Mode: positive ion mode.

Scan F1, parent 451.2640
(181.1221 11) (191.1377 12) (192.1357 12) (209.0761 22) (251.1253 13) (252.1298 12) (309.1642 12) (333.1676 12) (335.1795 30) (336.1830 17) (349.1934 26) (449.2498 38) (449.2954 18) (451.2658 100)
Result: No formula scored well. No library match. RT 243 s.

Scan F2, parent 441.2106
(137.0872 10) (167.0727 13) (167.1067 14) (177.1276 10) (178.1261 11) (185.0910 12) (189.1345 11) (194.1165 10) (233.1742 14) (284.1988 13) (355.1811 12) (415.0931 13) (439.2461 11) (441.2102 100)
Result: Tentative composition C20H34NaO9+. This ion alone may not settle the call. RT 245 s.

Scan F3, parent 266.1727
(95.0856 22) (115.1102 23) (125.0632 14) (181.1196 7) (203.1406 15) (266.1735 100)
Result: Likely formula C13H25NO3 ([M+Na]+, ion C13H25NNaO3+). This ion alone may not settle the call. (p = 0.83). RT 245 s.
Peak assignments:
- 266.1735 precursor
- 203.1406 C12H20NaO+ loss of CH5NO2
- 181.1196 C9H18NaO2+ loss of C4H7NO
- 95.0856 C7H11+ loss of C6H14NNaO3

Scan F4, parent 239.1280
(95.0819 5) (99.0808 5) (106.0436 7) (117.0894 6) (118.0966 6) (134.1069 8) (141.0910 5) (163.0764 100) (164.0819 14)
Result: Likely formula C13H18O4 ([M+H]+, ion C13H19O4+). Class: Benzene and substituted derivatives. This scan alone may not settle the call. (p = 0.93). RT 246 s.
Peak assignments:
- 163.0764 C10H11O2+ loss of C3H8O2
- 141.0910 C8H13O2+ loss of C5H6O2
- 99.0808 C6H11O+ loss of C7H8O3
Chance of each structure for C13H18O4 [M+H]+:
- 1-(2-hydroxypropoxy)propan-2-yl benzoate, CC(O)COCC(C)OC(=O)c1ccccc1 0.30
- 3-(3-hydroxypropoxy)propyl benzoate, O=C(OCCCOCCCO)c1ccccc1 0.11
- 2-(2-hydroxypropoxy)propyl benzoate, CC(O)COC(C)COC(=O)c1ccccc1 0.05
- 1-(1-hydroxypropan-2-yloxy)propan-2-yl benzoate, CC(CO)OCC(C)OC(=O)c1ccccc1 0.05
- 2-(1-hydroxypropan-2-yloxy)propyl benzoate, CC(CO)OC(C)COC(=O)c1ccccc1 0.03
- not listed 0.46

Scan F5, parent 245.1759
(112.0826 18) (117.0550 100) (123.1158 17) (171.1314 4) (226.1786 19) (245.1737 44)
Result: Tentative composition C13H25O4+. This scan alone may not settle the call. (p = 0.72). RT 246 s.
Peak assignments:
- 245.1737 precursor
- 123.1158 C9H15+ loss of C4H10O4
- 117.0550 C5H9O3+ loss of C8H16O

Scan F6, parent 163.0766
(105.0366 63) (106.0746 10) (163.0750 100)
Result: Tentative composition C10H11O2+. This scan alone may not settle the call. RT 246 s.

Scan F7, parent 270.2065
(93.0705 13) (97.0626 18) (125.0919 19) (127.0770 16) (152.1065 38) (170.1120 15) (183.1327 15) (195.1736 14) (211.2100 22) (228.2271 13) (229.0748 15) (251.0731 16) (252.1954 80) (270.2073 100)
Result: Likely formula C15H27NO3 ([M+H]+, ion C15H28NO3+). RT 247 s.

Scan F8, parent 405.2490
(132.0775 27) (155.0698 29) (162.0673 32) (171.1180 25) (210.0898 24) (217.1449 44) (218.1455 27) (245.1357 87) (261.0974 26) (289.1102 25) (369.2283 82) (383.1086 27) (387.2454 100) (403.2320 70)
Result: Composition C20H37O8+; not identified further. This scan alone may not settle the call. RT 248 s.

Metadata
Species: Homo sapiens
Acquired on: maXis
Study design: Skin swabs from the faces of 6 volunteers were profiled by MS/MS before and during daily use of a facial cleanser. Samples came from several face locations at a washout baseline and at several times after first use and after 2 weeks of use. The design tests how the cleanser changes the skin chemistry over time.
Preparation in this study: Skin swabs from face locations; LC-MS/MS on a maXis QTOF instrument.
Run details: material: facial skin swab; time: day 14, 0 hours after use; treatment: Colgate facial cleanser
Project: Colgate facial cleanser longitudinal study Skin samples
